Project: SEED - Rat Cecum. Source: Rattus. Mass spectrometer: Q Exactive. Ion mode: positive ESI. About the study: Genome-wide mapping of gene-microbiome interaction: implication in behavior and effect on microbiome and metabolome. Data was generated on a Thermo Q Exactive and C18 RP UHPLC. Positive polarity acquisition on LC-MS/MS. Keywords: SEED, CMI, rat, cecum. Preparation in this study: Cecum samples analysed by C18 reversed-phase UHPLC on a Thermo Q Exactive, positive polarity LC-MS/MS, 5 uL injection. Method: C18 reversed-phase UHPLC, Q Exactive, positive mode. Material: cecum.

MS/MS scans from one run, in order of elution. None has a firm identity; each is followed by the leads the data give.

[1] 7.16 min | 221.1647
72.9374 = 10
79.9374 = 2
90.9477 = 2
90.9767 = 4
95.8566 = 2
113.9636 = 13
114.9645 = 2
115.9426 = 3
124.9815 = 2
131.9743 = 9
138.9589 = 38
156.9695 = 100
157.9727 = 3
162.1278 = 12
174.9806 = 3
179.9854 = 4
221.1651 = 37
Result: Reads as inorganic or metal-containing ion.

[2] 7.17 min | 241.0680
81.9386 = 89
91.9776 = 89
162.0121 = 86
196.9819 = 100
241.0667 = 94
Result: Tentative composition C9H14NaO6+. A better scan would help confirm this.

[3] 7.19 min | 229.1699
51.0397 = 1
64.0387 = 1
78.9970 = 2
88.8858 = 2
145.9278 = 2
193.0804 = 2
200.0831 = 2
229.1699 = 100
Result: Tentative composition C15H21N2+. A better scan would help confirm this.

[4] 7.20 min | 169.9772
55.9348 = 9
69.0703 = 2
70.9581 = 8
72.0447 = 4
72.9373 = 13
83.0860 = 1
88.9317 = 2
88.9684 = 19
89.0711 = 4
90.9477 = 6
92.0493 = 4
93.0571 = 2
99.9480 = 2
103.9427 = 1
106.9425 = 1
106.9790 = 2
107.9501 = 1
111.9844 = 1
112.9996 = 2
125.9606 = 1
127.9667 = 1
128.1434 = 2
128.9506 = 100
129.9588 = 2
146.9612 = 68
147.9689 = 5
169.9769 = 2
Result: Reads as inorganic or metal-containing ion.

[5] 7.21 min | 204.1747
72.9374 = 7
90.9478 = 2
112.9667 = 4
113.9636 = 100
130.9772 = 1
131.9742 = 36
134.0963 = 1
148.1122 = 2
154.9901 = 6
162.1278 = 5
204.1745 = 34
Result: Tentative composition C14H22N+. This spectrum alone may not be enough to confirm it. Much of the strong signal is not assigned to this ion.

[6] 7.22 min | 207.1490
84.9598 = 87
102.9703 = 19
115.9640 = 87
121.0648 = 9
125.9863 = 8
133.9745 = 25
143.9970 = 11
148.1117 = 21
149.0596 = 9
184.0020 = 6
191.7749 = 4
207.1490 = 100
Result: Fragments with one fitting formula: 148.1117 C10H14N+, 121.0648 C8H9O+. No confident formula. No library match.

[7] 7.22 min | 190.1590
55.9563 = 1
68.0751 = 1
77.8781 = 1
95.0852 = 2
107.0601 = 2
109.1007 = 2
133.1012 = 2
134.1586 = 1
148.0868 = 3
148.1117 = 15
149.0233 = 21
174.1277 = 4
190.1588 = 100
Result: Ion formula C13H20N+; adduct and structure open.

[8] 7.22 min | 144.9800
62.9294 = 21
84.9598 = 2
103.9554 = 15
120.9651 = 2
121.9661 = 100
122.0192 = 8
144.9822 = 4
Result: Reads as inorganic or metal-containing ion.

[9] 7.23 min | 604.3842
87.0442 = 41 (C4H7O2+)
93.1041 = 6
121.0649 = 7 (C8H9O+)
163.0753 = 6 (C10H11O2+)
177.1272 = 100 (C12H17O+ (piece *Cc1cc(C)c(O)c(C(C)(C)C)c1))
207.1023 = 35 (C12H15O3+)
236.8655 = 6
263.1628 = 50
Result: [M+NH4]+ of C34H50O8, probably Cc1cc(CCC(=O)OCCOCCOCCOC(=O)CCc2cc(C)c(O)c(C(C)(C)C)c2)cc(C(C)(C)C)c1O. Class: Benzene and substituted derivatives.
Possible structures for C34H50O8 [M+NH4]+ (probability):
- Cc1cc(CCC(=O)OCCOCCOCCOC(=O)CCc2cc(C)c(O)c(C(C)(C)C)c2)cc(C(C)(C)C)c1O 0.84
- not listed 0.16

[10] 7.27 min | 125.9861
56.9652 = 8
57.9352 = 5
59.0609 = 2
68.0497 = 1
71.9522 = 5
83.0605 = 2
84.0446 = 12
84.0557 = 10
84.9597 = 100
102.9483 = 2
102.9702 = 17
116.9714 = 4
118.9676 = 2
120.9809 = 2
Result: Reads as calcium adduct ion (CaC3H4NO2+).

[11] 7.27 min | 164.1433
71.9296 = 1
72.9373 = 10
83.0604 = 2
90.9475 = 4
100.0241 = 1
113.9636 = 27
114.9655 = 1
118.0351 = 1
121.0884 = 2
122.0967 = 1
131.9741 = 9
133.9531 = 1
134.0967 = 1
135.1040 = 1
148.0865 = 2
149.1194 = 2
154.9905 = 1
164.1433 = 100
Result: Reads as inorganic or metal-containing ion.

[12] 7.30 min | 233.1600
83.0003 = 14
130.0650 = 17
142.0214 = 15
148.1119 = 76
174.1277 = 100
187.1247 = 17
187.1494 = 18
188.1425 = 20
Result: No confident formula. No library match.

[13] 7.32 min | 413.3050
52.9467 = 3
73.0444 = 4
81.0700 = 20 (C6H9+)
83.0854 = 4 (C6H11+)
93.0698 = 7 (C7H9+)
95.0855 = 25 (C7H11+)
97.0648 = 4 (C6H9O+)
97.1011 = 6 (C7H13+)
107.0854 = 9 (C8H11+)
109.1011 = 8 (C8H13+)
121.1011 = 15 (C9H13+)
123.1171 = 5 (C9H15+)
131.0854 = 5 (C10H11+)
133.1011 = 6 (C10H13+)
135.1165 = 22 (C10H15+)
147.1174 = 4 (C11H15+)
149.1324 = 7 (C11H17+)
157.1013 = 4 (C12H13+)
159.1154 = 4
161.0962 = 16 (C11H13O+)
161.1331 = 5 (C12H17+)
163.1117 = 8 (C11H15O+)
163.1485 = 4 (C12H19+)
173.0960 = 8 (C12H13O+)
175.1115 = 6 (C12H15O+)
177.1268 = 5 (C12H17O+)
211.9151 = 3
250.7550 = 4
277.2148 = 54
367.3009 = 28
395.2956 = 15 (C27H39O2+ (H2O lost))
413.3046 = 100 (precursor)
Result: Ion C27H41O3+, likely [M+H]+ of C27H40O3; structure open. Class: Steroids and steroid derivatives.
Possible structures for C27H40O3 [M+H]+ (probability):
- CC(CCCC(C)C1CCC2C3C=CC4=CC(=O)CCC4(C)C3CCC12C)C(=O)O (in silico) 0.15
- COC(=O)CCCCC(C)C1CCC2C3C=CC4=CC(=O)CCC4(C)C3CCC12C 0.04
- not listed 0.81

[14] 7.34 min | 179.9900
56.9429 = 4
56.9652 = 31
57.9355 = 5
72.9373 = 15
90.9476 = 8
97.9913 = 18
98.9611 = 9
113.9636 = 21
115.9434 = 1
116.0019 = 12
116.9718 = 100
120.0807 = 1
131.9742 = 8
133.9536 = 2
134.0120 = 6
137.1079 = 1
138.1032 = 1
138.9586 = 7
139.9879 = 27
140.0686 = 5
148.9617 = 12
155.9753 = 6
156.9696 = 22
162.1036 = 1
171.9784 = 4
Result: Reads as inorganic or metal-containing ion.

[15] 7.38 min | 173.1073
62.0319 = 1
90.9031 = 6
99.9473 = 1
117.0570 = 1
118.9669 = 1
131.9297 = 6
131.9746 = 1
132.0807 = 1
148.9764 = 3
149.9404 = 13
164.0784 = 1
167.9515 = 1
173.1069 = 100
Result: Reads as inorganic or metal-containing ion.

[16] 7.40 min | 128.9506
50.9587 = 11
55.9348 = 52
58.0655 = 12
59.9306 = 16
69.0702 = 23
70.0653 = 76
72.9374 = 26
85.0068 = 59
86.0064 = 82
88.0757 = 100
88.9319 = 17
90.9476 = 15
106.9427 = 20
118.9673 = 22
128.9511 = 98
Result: Reads as iron adduct ion (FeC2H3NO2+). A better scan would help confirm this.
